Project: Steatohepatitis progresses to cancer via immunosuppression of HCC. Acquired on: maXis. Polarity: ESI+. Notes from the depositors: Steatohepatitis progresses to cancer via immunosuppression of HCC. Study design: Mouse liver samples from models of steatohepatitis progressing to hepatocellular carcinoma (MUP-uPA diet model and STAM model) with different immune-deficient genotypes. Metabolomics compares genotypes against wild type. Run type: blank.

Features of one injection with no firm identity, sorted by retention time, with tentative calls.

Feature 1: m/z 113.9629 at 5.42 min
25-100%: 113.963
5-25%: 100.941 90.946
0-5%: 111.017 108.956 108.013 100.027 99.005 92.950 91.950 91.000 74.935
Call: Reads as inorganic or metal-containing ion. A better scan would help confirm this. (p = 0.78)

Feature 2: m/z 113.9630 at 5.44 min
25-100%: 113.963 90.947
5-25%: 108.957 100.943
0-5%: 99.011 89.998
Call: Reads as inorganic or metal-containing ion. A better scan would help confirm this. (p = 0.78)

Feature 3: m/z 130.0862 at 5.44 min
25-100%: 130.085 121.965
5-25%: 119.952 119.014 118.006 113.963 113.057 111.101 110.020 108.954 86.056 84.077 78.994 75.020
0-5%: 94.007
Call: Ion formula C6H12NO2+; adduct and structure open.

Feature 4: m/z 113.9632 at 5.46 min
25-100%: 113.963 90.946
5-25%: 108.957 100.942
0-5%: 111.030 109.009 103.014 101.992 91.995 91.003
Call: Reads as inorganic or metal-containing ion. (p = 0.80)

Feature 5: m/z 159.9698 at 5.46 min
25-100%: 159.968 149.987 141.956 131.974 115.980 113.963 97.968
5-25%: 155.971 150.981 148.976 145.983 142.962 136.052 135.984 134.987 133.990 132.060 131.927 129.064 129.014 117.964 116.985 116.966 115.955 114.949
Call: Tentative composition C4H2NO4S+. The call may need more than this one scan.

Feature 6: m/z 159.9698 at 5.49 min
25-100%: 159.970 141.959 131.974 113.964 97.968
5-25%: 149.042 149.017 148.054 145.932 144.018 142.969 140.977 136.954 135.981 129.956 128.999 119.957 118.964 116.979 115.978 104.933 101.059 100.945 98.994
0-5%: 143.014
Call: Tentative composition C4H2NO4S+. The call may need more than this one scan.

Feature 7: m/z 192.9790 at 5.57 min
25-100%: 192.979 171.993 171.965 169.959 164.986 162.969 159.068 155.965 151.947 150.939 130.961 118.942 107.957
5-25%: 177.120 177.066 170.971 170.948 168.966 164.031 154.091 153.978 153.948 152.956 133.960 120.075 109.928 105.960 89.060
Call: Reads as inorganic or metal-containing ion. A better scan would help confirm this. (p = 0.78)

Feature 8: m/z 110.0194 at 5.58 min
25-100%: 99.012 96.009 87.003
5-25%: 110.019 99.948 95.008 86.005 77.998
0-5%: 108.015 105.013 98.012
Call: Likely magnesium adduct ion: MgC2H7O2Na+. (p = 0.81)

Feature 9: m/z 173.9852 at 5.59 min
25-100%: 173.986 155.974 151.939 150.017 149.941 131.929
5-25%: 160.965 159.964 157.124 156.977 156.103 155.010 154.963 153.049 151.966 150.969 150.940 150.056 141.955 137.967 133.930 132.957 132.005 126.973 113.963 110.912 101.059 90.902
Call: Mass differences fit H2O to 155.974, C2H4O2 to 113.963.

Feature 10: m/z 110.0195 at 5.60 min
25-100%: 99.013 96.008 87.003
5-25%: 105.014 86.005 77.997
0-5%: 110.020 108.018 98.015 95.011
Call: Likely magnesium adduct ion: MgC2H7O2Na+. (p = 0.81)

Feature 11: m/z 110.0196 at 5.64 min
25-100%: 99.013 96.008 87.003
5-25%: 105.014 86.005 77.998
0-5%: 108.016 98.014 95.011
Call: Likely magnesium adduct ion: MgC2H7O2Na+. (p = 0.81)

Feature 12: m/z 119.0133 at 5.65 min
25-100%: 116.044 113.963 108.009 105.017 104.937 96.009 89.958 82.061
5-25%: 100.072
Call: Not annotated.

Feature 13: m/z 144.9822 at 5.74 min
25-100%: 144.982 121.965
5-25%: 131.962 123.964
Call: Reads as inorganic or metal-containing ion. (p = 0.80)

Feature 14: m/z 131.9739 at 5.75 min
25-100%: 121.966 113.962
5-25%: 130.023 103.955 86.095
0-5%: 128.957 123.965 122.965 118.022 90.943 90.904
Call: Reads as inorganic or metal-containing ion. (p = 0.80)

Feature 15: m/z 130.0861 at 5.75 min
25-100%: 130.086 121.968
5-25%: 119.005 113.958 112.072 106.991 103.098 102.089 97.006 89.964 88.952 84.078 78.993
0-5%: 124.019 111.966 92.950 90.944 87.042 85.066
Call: Tentative composition C6H12NO2+.
